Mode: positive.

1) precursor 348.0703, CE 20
97.028:16 136.062:999[C5H6N5+ protonated adenine] 137.045:81[C5H5N4O+] 137.065:21 348.070:27[precursor]
Annotation?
Likely adenosine 5'-monophosphate, Nc1ncnc2c1ncn2C1OC(COP(=O)(O)O)C(O)C1O (C10H14N5O7P, [M+H]+). Likely class: Purine nucleotides. Estimated probability 0.81. tR 1.8 min.
Ranked candidates for C10H14N5O7P [M+H]+: adenosine 5'-monophosphate, Nc1ncnc2c1ncn2C1OC(COP(=O)(O)O)C(O)C1O, p=0.81; 3'-AMP, Nc1ncnc2c1ncn2C1OC(CO)C(OP(=O)(O)O)C1O, p=0.03; none of these, p=0.16

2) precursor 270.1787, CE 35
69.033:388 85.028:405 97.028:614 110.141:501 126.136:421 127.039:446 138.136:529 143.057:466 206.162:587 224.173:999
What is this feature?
Precursor loses CH2O2 to 224.173, CH2O2 + H2O to 206.162, C5H8O4 to 138.136. Small ions: 69.033 C4H5O+. Tentative formulas, best first: C11H25N3NaO3+ (66% of fragment height). tR 1.8 min.

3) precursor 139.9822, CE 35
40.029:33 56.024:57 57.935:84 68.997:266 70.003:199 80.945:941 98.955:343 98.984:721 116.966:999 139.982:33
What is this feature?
Reads as inorganic or metal-containing ion. Estimated probability 0.80. tR 1.8 min.

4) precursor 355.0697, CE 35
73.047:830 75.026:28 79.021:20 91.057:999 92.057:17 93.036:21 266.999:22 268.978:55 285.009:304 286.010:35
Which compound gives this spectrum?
Reads as siloxane background ion. Estimated probability 0.95. tR 1.8 min.

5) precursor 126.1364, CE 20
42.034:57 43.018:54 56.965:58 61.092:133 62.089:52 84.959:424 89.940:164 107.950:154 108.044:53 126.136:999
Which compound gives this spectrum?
Unknown. tR 1.8 min.

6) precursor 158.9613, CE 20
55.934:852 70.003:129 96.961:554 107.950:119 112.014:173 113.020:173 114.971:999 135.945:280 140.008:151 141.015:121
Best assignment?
Reads as inorganic or metal-containing ion. Estimated probability 0.80. tR 1.8 min.

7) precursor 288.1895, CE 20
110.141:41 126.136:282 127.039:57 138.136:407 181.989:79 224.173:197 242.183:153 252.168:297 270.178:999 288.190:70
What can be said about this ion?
Precursor loses H2O to 270.178, 2 H2O to 252.168, CH2O2 + H2O to 224.173, C6H10O5 to 126.136. tR 1.8 min.

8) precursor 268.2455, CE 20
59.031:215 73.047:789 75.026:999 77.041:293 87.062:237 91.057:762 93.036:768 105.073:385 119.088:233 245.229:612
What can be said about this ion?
Unassigned. tR 1.8 min.

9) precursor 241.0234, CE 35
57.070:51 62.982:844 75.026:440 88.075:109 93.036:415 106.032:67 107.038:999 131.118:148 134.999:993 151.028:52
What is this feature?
Small ions: 88.075 C4H10NO+. tR 1.8 min.

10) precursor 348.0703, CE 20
97.028:19 136.061:999[C5H6N5+ protonated adenine] 137.045:64[C5H5N4O+] 137.065:26 205.981:17 223.991:19 348.070:28[precursor]
Identity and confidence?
Likely adenosine 5'-monophosphate, Nc1ncnc2c1ncn2C1OC(COP(=O)(O)O)C(O)C1O (C10H14N5O7P, [M+H]+). Likely class: Purine nucleotides. Estimated probability 0.79. tR 1.8 min.
Ranked candidates for C10H14N5O7P [M+H]+: adenosine 5'-monophosphate, Nc1ncnc2c1ncn2C1OC(COP(=O)(O)O)C(O)C1O, p=0.79; 2'-Adenylic acid, Nc1ncnc2c1ncn2C1OC(CO)C(O)C1OP(=O)(O)O, p=0.05; 3'-AMP, Nc1ncnc2c1ncn2C1OC(CO)C(OP(=O)(O)O)C1O, p=0.04; 7-(5-O-phosphono-ribofuranosyl)-7H-purin-2-amine, N=c1nc2ncn(C3OC(COP(=O)(O)O)C(O)C3O)c2c[nH]1, p=0.03; none of these, p=0.09

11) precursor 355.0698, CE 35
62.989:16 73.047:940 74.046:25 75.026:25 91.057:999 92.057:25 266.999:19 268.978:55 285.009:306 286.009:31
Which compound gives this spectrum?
Reads as siloxane background ion. Estimated probability 0.95. tR 1.9 min.

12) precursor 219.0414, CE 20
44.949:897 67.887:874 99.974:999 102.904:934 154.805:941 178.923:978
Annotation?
Reads as inorganic or metal-containing ion. Estimated probability 0.65. tR 1.9 min.

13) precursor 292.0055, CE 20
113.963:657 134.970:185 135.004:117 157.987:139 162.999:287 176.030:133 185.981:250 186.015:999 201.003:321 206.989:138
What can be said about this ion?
Reads as iron adduct ion (FeC7H14N3O4S+). Estimated probability 0.67. tR 1.9 min.

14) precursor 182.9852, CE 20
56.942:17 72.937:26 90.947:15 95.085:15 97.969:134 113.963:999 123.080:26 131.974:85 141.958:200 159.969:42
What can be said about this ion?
Reads as inorganic or metal-containing ion. Estimated probability 0.80. tR 1.9 min.

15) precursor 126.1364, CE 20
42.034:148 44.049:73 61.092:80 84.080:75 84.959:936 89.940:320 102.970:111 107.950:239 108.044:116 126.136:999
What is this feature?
No confident match or formula. tR 1.9 min.

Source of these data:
Species: Homo sapiens
Acquired on: Thermo Orbitrap Fusion Lumos Tribrid
Health: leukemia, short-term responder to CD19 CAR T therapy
Treatment: untreated control
Method: reversed-phase positive mode
Material: CAR-T cells
Sample metadata: outcome: Short term responders
Title: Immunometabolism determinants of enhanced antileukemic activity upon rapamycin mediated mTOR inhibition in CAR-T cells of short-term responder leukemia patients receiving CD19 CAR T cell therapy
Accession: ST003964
